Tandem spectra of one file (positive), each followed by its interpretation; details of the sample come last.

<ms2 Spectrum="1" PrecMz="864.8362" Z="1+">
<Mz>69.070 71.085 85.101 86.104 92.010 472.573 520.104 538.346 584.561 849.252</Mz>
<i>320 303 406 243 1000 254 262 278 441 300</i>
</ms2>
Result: Tentative composition C55H110NO5+. Confidence 0.77. RT 27.6 min. Collision energy 30.
Assigned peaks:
m/z 584.561 C36H74NO4+
m/z 85.101 C6H13+
m/z 71.085 C5H11+
m/z 69.070 C5H9+

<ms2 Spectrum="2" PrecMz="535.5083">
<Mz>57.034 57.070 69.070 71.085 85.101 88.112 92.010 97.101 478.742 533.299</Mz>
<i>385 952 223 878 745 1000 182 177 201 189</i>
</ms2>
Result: Small ions: 97.101 C7H13+, 88.112 C5H14N+, 85.101 C6H13+, 71.085 C5H11+, 69.070 C5H9+, 57.070 C4H9+, 57.034 C3H5O+. RT 27.6 min. Collision energy 30.

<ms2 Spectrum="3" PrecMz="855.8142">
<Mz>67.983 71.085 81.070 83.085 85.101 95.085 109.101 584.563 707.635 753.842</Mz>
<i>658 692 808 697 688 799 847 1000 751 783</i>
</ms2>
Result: Tentative composition C57H107O4+. Class: Glycerolipids. Confidence 0.47. RT 28.1 min. Collision energy 30.
Assigned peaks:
m/z 109.101 C8H13+
m/z 95.085 C7H11+
m/z 85.101 C6H13+
m/z 83.085 C6H11+
m/z 81.070 C6H9+
m/z 71.085 C5H11+

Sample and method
Organism or sample type: Mus musculus
Mass spectrometer: Thermo Q Exactive Orbitrap
Treatment: iso-FA 16:0[D7] tracer
Strain: 3T3-L1
Material: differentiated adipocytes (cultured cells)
Time: 96 h
Dose: 100 uM
Cobalamin: 500 nM
Genotype: Bckdha knockout
Dataset: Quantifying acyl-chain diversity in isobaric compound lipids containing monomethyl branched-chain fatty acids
